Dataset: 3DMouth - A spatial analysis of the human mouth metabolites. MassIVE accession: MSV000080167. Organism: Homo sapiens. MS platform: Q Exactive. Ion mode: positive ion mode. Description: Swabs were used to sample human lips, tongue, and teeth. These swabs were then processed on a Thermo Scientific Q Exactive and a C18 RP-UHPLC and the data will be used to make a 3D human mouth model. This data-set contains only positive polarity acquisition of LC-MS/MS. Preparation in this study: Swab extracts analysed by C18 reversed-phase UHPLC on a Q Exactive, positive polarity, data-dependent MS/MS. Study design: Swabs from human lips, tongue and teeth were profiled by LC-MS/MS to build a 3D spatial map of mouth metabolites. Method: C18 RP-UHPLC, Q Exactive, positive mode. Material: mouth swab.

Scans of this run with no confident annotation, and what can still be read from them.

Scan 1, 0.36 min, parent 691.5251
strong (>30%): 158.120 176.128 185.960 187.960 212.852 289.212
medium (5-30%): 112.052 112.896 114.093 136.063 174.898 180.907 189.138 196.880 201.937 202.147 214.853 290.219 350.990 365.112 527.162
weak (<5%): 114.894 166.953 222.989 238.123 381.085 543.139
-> Reads as inorganic or metal-containing ion. A better scan would help confirm this.

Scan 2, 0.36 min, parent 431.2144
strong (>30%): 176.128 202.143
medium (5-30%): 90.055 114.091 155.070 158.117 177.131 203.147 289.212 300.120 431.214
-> Fragments with one fitting formula: 114.091 C6H12NO+, 90.055 C3H8NO2+. Formula: undetermined. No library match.

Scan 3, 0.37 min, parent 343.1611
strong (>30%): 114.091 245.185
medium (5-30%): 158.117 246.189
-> Mass differences fit H3PO4 to 245.185. Fragments with one fitting formula: 114.091 C6H12NO+. Formula: undetermined. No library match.

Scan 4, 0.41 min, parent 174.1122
strong (>30%): 84.045 [C4H6NO+ loss of C4H10O2] 100.076 [C5H10NO+ loss of C3H6O2] 114.091 [C6H12NO+ loss of C2H4O2] 130.032 174.112 [C8H16NO3+ precursor]
medium (5-30%): 84.960 86.006 96.045 [C5H6NO+ loss of C3H10O2] 100.991 105.001 111.044 [C6H7O2+ loss of C2H9NO] 112.022 112.076 [C6H10NO+ loss of C2H6O2] 116.071 [C5H10NO2+ loss of C3H6O] 119.002 130.050 [C5H8NO3+ loss of C3H8] 130.086 [C6H12NO2+ loss of C2H4O] 130.097 132.011 148.042 156.040 158.092 158.117 165.007
weak (<5%): 86.990 102.092 [C5H12NO+ loss of C3H4O2] 155.070 158.027
-> Ion C8H16NO3+, likely [M+H]+ of C8H15NO3; structure open.
Chance of each structure: CC(=O)CC(C)NC(C)C(=O)O as [M+H]+: 6%; (4,4-dimethylmorpholin-4-ium-2-yl) acetate, CC(=O)OC1C[N+](C)(C)CCO1 as [M]+: 5%; none of these: 89%

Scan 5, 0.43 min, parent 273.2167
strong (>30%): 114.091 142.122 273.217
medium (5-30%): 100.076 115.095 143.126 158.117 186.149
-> Tentative formulas, best first: C14H29N2O3+, score 0.85. The first would be C14H28N2O3 as [M+H]+. Assuming C14H29N2O3+: peaks explained: 186.149 C10H20NO2+, 158.117 C8H16NO2+, 142.122 C8H16NO+, 114.091 C6H12NO+, 100.076 C5H10NO+. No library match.

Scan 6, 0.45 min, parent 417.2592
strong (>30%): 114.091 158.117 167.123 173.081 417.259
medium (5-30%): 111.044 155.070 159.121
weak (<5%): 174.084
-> Fragments with one fitting formula: 114.091 C6H12NO+, 111.044 C6H7O2+. Tentative formulas, best first: C20H37N2O7+, score 0.31. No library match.

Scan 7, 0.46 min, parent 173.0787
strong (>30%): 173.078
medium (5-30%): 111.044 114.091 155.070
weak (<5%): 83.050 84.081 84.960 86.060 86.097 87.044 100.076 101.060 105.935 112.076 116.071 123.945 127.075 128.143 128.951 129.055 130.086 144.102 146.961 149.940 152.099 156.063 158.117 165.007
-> Fragments with one fitting formula: 116.071 C5H10NO2+, 101.060 C5H9O2+, 100.076 C5H10NO+. Formula: undetermined. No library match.

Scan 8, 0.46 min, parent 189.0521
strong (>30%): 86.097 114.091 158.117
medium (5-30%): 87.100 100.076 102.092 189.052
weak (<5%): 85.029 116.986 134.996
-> Fragments with one fitting formula: 100.076 C5H10NO+. Formula: undetermined. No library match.

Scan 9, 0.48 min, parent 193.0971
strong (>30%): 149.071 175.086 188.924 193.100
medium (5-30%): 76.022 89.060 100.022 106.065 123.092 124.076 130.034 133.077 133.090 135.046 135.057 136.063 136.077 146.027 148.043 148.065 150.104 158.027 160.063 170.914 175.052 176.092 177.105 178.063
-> Mass differences fit H2O to 175.086, C2H4O2 to 133.077. Fragments with one fitting formula: 133.077 C8H9N2+, 123.092 C7H11N2+, 106.065 C7H8N+, 89.060 C4H9O2+. Formula: undetermined. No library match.

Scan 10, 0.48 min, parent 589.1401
strong (>30%): 97.029 [C5H5O2+] 112.051 [C4H6N3O+] 152.056
medium (5-30%): 244.092
weak (<5%): 98.032 113.054 181.049 227.066 309.036
-> [M+H]+ of C19H25N8O12P; a weak lead is Nc1ccn(C2OC(COP(=O)(O)OC3C(CO)OC(n4cnc5c(=O)[nH]c(N)nc54)C3O)C(O)C2O)c(=O)n1 or something close to it.
Chance of each structure for C19H25N8O12P [M+H]+: Nc1ccn(C2OC(COP(=O)(O)OC3C(CO)OC(n4cnc5c(=O)[nH]c(N)nc54)C3O)C(O)C2O)c(=O)n1: 16%; Nc1ccn(C2OC(CO)C(OP(=O)(O)OCC3OC(n4cnc5c(=O)[nH]c(N)nc54)C(O)C3O)C2O)c(=O)n1: 6%; N=c1ccn(C2OC(CO)C(O)C2OP(=O)(O)OCC2OC(n3cnc4c(O)nc(=N)[nH]c43)C(O)C2O)c(O)n1: 3%; none of these: 75%

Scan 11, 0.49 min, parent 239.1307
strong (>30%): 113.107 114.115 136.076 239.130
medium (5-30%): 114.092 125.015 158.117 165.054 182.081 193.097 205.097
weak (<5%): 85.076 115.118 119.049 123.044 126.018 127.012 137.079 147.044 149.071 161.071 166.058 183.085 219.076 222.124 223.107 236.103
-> Fragments with one fitting formula: 113.107 C6H13N2+, 85.076 C4H9N2+. Formula: undetermined. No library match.

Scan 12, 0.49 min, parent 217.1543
strong (>30%): 114.091 [C6H12NO+]
medium (5-30%): 85.029 [C4H5O2+] 115.095 155.070 173.081 193.097 217.154 [C10H21N2O3+ precursor]
weak (<5%): 111.044 [C6H7O2+] 158.117 [C8H16NO2+ loss of C2H5NO]
-> Ion C10H21N2O3+, likely [M+H]+ of C10H20N2O3; structure open. Likely class: Carboxylic acids and derivatives.

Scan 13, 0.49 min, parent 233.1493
strong (>30%): 130.086 [C6H12NO2+]
medium (5-30%): 113.084 114.092 [C6H12NO+] 131.090 233.149 [C10H21N2O4+ precursor]
weak (<5%): 102.092 [C5H12NO+]
-> Ion C10H21N2O4+, likely [M+H]+ of C10H20N2O4; structure open.
Chance of each structure for C10H20N2O4 [M+H]+: [O-][N+]1(CC[N+]2([O-])CCOCC2)CCOCC1 (in silico): 12%; none of these: 88%

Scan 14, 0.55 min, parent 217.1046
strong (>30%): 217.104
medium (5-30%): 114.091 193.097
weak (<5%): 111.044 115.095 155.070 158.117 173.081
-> Fragments with one fitting formula: 114.091 C6H12NO+. Formula: undetermined. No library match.

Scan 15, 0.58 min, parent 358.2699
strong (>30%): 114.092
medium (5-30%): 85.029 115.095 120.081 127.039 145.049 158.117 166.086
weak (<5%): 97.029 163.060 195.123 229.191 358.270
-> Fragments with one fitting formula: 120.081 C8H10N+, 114.092 C6H12NO+, 85.029 C4H5O2+. Tentative formulas, best first: C18H36N3O4+, score 0.47. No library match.

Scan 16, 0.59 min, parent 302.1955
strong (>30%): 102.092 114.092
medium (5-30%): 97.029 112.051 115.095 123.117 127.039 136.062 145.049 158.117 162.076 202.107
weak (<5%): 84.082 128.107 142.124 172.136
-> Tentative formulas, best first: C15H28NO5+, score 0.70. The first would be C15H27NO5 as [M+H]+. Assuming C15H28NO5+: fragment formulas: 202.107 C9H16NO4+, 162.076 C6H12NO4+, 158.117 C8H16NO2+, 145.049 C6H9O4+, 128.107 C7H14NO+, 127.039 C6H7O3+, 123.117 C9H15+, 114.092 C6H12NO+, 102.092 C5H12NO+, 97.029 C5H5O2+. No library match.

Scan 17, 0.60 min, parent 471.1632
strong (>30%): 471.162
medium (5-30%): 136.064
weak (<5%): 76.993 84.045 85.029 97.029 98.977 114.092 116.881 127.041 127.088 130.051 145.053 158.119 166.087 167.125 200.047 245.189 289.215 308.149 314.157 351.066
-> Fragments with one fitting formula: 166.087 C9H12NO2+, 97.029 C5H5O2+, 85.029 C4H5O2+, 84.045 C4H6NO+. Formula: undetermined. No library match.

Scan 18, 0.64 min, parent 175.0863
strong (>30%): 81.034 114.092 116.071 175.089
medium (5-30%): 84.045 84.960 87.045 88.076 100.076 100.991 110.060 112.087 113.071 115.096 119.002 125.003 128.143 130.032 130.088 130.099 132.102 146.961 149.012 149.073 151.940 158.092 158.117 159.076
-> Fragments with one fitting formula: 113.071 C5H9N2O+, 110.060 C6H8NO+, 100.076 C5H10NO+, 84.045 C4H6NO+, 81.034 C5H5O+. Formula: undetermined. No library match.

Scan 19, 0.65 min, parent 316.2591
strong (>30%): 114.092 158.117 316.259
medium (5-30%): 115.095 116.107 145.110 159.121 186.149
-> Fragments with one fitting formula: 116.107 C6H14NO+, 114.092 C6H12NO+. Tentative formulas, best first: C16H34N3O3+, score 0.43. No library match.
